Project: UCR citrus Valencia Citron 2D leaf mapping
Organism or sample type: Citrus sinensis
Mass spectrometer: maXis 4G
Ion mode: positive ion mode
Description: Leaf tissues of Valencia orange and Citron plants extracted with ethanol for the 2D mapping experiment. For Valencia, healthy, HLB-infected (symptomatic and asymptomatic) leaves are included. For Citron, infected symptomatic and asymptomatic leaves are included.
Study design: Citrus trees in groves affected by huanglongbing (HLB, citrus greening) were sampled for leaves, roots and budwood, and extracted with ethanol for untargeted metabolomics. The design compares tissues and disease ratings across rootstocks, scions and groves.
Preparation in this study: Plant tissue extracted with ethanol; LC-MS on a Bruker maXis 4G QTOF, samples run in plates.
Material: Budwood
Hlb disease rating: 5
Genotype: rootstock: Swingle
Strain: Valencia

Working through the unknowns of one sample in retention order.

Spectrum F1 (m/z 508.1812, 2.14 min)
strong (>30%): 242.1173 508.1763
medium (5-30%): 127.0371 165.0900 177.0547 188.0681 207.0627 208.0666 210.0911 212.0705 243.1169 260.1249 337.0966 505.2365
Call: C24H30NO11+; most likely C24H29NO11 as [M+H]+. No structure assigned. Likely class: Quinolines and derivatives.
Peaks:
  508.1763 C24H30NO11+ (precursor)
  260.1249 C15H18NO3+
  243.1169 C19H15+
  242.1173 C15H16NO2+
  212.0705 C13H10NO2+
  210.0911 C14H12NO+
  207.0627 C11H11O4+
  188.0681 C11H10NO2+
  177.0547 C10H9O3+
  165.0900 C10H13O2+
  127.0371 C6H7O3+

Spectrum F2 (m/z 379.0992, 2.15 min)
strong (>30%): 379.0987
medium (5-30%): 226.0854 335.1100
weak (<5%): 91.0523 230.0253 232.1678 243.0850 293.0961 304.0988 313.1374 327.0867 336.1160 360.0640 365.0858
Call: Ion formula probably C16H20NaO9+. This ion alone may not settle the call.

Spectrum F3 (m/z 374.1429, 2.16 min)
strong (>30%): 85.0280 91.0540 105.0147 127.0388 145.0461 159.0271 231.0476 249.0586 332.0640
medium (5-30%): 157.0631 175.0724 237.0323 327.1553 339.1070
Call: Neutral losses: H2O + NH3 to 339.1070. By mass alone: 91.0540 C7H7+, 85.0280 C4H5O2+. Commonly read as 91.0540 (benzyl or tropylium), though other structures fit.

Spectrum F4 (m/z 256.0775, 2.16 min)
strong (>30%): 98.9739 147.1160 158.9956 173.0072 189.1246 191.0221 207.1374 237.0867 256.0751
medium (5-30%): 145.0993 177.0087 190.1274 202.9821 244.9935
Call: Unknown.

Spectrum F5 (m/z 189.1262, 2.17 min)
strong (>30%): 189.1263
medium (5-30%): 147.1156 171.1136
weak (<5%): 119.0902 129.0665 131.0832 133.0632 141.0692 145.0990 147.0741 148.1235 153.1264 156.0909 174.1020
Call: C13H17O+; most likely C13H16O as [M+H]+. No structure assigned.
Peaks:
  189.1263 C13H17O+ (precursor)
  147.1156 C11H15+ (loss of C2H2O)
  145.0990 C11H13+ (loss of C2H4O)
  141.0692 C11H9+ (loss of C2H8O)
  133.0632 C9H9O+ (loss of C4H8)
  131.0832 C10H11+ (loss of C3H6O)
Chance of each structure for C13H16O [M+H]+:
  4-(5,5-dimethylcyclohepta-1,3,6-trien-1-yl)but-3-en-2-one, CC(=O)C=CC1=CC=CC(C)(C)C=C1 14%
  4-(3,4,5-trimethylphenyl)but-3-en-2-one, CC(=O)C=Cc1cc(C)c(C)c(C)c1 10%
  3,3,5,6-Tetramethyl-1-indanone, Cc1cc2c(cc1C)C(C)(C)CC2=O 8%
  something else 68%

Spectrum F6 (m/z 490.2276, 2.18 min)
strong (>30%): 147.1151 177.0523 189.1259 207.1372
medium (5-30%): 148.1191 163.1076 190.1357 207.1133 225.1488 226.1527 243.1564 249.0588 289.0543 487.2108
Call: Ion formula probably C22H36NO11+.
Peaks:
  289.0543 C11H13O9+
  249.0588 C9H13O8+
  243.1564 C13H23O4+
  225.1488 C13H21O3+
  207.1372 C13H19O2+
  207.1133 C16H15+
  189.1259 C13H17O+
  177.0523 C10H9O3+
  147.1151 C11H15+

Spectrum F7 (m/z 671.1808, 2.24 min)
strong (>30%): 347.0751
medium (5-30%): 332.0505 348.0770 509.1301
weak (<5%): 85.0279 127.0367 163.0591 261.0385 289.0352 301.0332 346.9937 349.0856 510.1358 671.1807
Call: C29H35O18+; most likely C29H34O18 as [M+H]+. No structure assigned. Likely class: Flavonoids.
Peaks:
  671.1807 C29H35O18+ (precursor)
  349.0856 C24H13O3+
  347.0751 C17H15O8+
Chance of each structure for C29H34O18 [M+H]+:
  COc1cc(-c2oc3cc(O)c(OC)c(O)c3c(=O)c2OC2OC(COC3OC(CO)C(O)C(O)C3O)C(O)C(O)C2O)ccc1O 8%
  Limocitrin 3-O-sophoroside, COc1cc(-c2oc3c(OC)c(O)cc(O)c3c(=O)c2OC2OC(CO)C(O)C(O)C2OC2OC(CO)C(O)C(O)C2O)ccc1O 3%
  COc1cc(-c2oc3c(OC)c(O)cc(O)c3c(=O)c2OC2OC(COC3OC(CO)C(O)C(O)C3O)C(O)C(O)C2O)ccc1O (in silico) 3%
  something else 86%

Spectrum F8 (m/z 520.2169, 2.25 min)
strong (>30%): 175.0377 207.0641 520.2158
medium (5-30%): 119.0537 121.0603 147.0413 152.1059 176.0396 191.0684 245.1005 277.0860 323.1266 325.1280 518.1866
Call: C26H34NO10+; most likely C26H33NO10 as [M+H]+. No structure assigned. Likely class: Cinnamic acids and derivatives. A better scan would help confirm this.
Peaks:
  520.2158 C26H34NO10+ (precursor)
  325.1280 C16H21O7+ (loss of C10H13NO3)
  323.1266 C20H19O4+ (loss of C6H15NO6)
  245.1005 C11H17O6+
  207.0641 C11H11O4+
  191.0684 C11H11O3+
  175.0377 C10H7O3+
  152.1059 C9H14NO+
Chance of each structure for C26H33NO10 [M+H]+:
  CNCCc1ccc(OC2OC(COC(=O)C=Cc3cc(OC)c(O)c(OC)c3)C(O)C(O)C2O)cc1 (in silico) 19%
  something else 81%

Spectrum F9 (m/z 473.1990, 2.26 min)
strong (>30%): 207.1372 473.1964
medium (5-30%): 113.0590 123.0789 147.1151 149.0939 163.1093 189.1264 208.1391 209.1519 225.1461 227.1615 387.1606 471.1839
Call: Ion formula probably C22H33O11+.
Peaks:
  473.1964 C22H33O11+ (precursor)
  387.1606 C18H27O9+ (loss of C4H6O2)
  227.1615 C13H23O3+
  225.1461 C13H21O3+
  209.1519 C13H21O2+
  207.1372 C13H19O2+
  189.1264 C13H17O+
  163.1093 C11H15O+
  149.0939 C10H13O+
  147.1151 C11H15+
  123.0789 C8H11O+
  113.0590 C6H9O2+

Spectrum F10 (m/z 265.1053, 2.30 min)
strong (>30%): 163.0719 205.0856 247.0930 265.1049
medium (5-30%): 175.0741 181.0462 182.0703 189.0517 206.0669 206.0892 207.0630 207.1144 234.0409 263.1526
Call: Ion formula probably C14H17O5+.
Peaks:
  265.1049 C14H17O5+ (precursor)
  247.0930 C14H15O4+ (loss of H2O)
  207.0630 C11H11O4+ (loss of C3H6O)
  205.0856 C12H13O3+ (loss of C2H4O2)
  189.0517 C11H9O3+ (loss of C3H8O2)
  175.0741 C11H11O2+ (loss of C3H6O3)

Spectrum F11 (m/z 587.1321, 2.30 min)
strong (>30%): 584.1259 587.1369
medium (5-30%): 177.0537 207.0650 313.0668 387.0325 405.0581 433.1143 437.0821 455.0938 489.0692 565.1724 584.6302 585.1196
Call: Ion formula probably C26H28NaO14+. A better scan would help confirm this.
Peaks:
  587.1369 C26H28NaO14+ (precursor)
  207.0650 C11H11O4+
  177.0537 C10H9O3+
Chance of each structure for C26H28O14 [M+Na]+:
  Isovitexin 2''-O-arabinoside, O=c1cc(-c2ccc(O)cc2)oc2cc(O)c(C3OC(CO)C(O)C(O)C3OC3OCC(O)C(O)C3O)c(O)c12 6%
  O=c1cc(-c2ccc(O)cc2)oc2c(C3OC(CO)C(O)C(O)C3OC3OC(CO)C(O)C3O)c(O)cc(O)c12 5%
  O=c1cc(-c2ccc(O)cc2)oc2c(C3OC(CO)C(O)C(O)C3OC3OCC(O)C(O)C3O)c(O)cc(O)c12 3%
  something else 86%

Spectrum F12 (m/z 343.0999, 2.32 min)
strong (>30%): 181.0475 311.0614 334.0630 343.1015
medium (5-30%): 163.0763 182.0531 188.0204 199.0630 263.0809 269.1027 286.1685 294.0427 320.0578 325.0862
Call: Ion formula probably C15H19O9+. A better scan would help confirm this. Much of the strong signal is not assigned to this ion.

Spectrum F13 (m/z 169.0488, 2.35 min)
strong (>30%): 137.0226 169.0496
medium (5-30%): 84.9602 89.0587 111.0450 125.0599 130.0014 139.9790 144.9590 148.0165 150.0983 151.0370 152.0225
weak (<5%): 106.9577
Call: The ion is C8H9O4+. May be an in-source fragment.

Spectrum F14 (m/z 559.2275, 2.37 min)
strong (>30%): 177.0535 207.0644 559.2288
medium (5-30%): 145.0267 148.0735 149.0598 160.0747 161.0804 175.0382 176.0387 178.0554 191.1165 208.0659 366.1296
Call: Ion formula probably C28H35N2O10+.
Peaks:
  559.2288 C28H35N2O10+ (precursor)
  366.1296 C21H20NO5+ (loss of C7H15NO5)
  207.0644 C11H11O4+
  191.1165 C11H15N2O+
  177.0535 C10H9O3+
  175.0382 C10H7O3+
  160.0747 C10H10NO+
  149.0598 C9H9O2+
  148.0735 C9H10NO+
  145.0267 C9H5O2+

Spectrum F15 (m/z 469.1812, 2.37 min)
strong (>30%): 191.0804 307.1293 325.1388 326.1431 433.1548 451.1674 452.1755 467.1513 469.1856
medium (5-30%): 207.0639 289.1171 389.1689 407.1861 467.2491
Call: Neutral losses: H2O to 451.1674, C6H10O5 to 307.1293, C6H12O6 to 289.1171.

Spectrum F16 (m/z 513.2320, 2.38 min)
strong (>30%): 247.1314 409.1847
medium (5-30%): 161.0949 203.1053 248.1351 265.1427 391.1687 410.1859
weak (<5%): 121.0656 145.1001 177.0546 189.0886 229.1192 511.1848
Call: C25H37O11+; most likely C25H36O11 as [M+H]+. No structure assigned.
Peaks:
  409.1847 C21H29O8+ (loss of C4H8O3)
  391.1687 C21H27O7+ (loss of C4H10O4)
  265.1427 C15H21O4+
  247.1314 C15H19O3+
  229.1192 C15H17O2+
  203.1053 C13H15O2+
  189.0886 C12H13O2+
  177.0546 C10H9O3+
  161.0949 C11H13O+
  145.1001 C11H13+

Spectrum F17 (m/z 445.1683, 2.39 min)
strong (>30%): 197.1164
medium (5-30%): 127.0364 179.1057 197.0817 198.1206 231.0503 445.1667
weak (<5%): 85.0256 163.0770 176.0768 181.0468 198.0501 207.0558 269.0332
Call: Ion formula probably C20H29O11+.
Peaks:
  445.1667 C20H29O11+ (precursor)
  231.0503 C9H11O7+
  197.1164 C11H17O3+
  179.1057 C11H15O2+

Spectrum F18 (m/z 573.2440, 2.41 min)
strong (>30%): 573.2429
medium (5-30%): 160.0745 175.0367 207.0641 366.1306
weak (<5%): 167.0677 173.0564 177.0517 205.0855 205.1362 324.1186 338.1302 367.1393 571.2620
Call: C29H37N2O10+; most likely C29H36N2O10 as [M+H]+. No structure assigned.
Peaks:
  573.2429 C29H37N2O10+ (precursor)
  366.1306 C21H20NO5+
  324.1186 C19H18NO4+
  207.0641 C11H11O4+
  205.0855 C12H13O3+
  177.0517 C10H9O3+
  175.0367 C10H7O3+
  167.0677 C9H11O3+
  160.0745 C10H10NO+

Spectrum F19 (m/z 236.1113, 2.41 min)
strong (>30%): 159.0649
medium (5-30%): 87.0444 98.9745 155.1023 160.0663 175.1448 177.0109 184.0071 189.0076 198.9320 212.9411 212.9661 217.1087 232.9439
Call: Likely triacetin, CC(=O)OCC(COC(C)=O)OC(C)=O (C9H14O6, [M+NH4]+). A better scan would help confirm this.
Peaks:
  159.0649 C7H11O4+ (loss of C2H7NO2)
  87.0444 C4H7O2+ (loss of C5H11NO4)
Chance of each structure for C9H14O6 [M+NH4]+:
  triacetin, CC(=O)OCC(COC(C)=O)OC(C)=O 76%
  something else 24%

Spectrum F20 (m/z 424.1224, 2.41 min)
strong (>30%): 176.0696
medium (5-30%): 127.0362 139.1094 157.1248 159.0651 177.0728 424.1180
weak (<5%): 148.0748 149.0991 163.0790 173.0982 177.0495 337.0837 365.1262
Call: Ion formula probably C19H22NO10+. A better scan would help confirm this.
Peaks:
  424.1180 C19H22NO10+ (precursor)
  176.0696 C10H10NO2+
  159.0651 C7H11O4+
  139.1094 C9H15O+

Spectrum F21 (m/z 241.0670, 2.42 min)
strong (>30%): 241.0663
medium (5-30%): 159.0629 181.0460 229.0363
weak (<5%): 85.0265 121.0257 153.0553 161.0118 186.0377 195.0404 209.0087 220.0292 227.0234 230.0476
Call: Likely triacetin, CC(=O)OCC(COC(C)=O)OC(C)=O (C9H14O6, [M+Na]+).

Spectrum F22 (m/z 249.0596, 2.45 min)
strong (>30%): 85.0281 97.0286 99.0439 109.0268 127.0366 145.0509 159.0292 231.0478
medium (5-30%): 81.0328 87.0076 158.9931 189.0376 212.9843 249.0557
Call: Ion formula probably C9H13O8+.
Peaks:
  231.0478 C9H11O7+ (loss of H2O)
  189.0376 C7H9O6+ (loss of C2H4O2)
  159.0292 C6H7O5+ (loss of C3H6O3)
  127.0366 C6H7O3+ (loss of C3H6O5)
  109.0268 C6H5O2+ (loss of C3H8O6)
  99.0439 C5H7O2+ (loss of C4H6O6)
  97.0286 C5H5O2+ (loss of C4H8O6)
  87.0076 C3H3O3+ (loss of C6H10O5)
  85.0281 C4H5O2+ (loss of C5H8O6)
  81.0328 C5H5O+ (loss of C4H8O7)

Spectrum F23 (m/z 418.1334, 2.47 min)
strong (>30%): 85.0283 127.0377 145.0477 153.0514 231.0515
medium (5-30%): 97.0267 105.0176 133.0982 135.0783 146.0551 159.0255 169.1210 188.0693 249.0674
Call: C17H24NO11+; most likely C17H20O11 as [M+NH4]+. No structure assigned. A better scan would help confirm this.
Peaks:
  188.0693 C11H10NO2+
  169.1210 C10H17O2+
  145.0477 C6H9O4+
  135.0783 C9H11O+
  127.0377 C6H7O3+
  105.0176 C3H5O4+
  97.0267 C5H5O2+
  85.0283 C4H5O2+
Chance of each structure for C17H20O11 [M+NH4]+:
  COC(=O)c1ccccc1OC1OC(COC(=O)CC(=O)O)C(O)C(O)C1O (in silico) 10%
  something else 90%

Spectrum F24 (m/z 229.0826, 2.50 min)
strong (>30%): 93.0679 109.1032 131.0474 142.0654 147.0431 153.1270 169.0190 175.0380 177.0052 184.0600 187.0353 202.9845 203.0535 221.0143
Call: Neutral losses: C3H6 to 187.0353, CH3NO to 184.0600.

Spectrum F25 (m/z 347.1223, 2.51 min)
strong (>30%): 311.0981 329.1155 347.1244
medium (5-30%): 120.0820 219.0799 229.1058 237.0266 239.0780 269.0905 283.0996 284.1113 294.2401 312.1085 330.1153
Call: Ion formula probably C17H19N2O6+.
Peaks:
  347.1244 C17H19N2O6+ (precursor)
  311.0981 C17H15N2O4+ (loss of 2 H2O)
  269.0905 C15H13N2O3+ (loss of C2H6O3)
  239.0780 C14H11N2O2+ (loss of C3H8O4)
  219.0799 C16H11O+ (loss of CH8N2O5)

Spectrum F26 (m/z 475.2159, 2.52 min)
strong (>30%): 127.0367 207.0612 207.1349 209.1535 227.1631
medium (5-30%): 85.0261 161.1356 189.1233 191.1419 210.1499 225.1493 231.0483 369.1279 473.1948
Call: C22H35O11+; most likely C22H34O11 as [M+H]+. No structure assigned.
Peaks:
  231.0483 C9H11O7+
  227.1631 C13H23O3+
  209.1535 C13H21O2+
  207.1349 C13H19O2+
  191.1419 C13H19O+
  127.0367 C6H7O3+

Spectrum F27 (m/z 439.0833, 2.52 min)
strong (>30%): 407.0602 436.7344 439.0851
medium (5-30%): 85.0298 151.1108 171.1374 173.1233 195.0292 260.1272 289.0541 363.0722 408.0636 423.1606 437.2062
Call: The ion is C17H20NaO12+. A better scan would help confirm this.

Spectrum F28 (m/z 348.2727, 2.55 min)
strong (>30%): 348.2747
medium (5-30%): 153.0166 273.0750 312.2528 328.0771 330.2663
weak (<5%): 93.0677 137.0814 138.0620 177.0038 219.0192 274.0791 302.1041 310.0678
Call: Neutral losses: 2 H2O to 312.2528.

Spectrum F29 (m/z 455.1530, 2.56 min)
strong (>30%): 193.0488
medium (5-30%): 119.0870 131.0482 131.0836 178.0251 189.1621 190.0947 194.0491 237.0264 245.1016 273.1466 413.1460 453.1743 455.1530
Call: Ion formula probably C21H27O11+. This ion alone may not settle the call.
Peaks:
  455.1530 C21H27O11+ (precursor)
  273.1466 C17H21O3+ (loss of C4H6O8)
  245.1016 C11H17O6+
  193.0488 C10H9O4+
  189.1621 C14H21+
  131.0836 C10H11+
  131.0482 C9H7O+
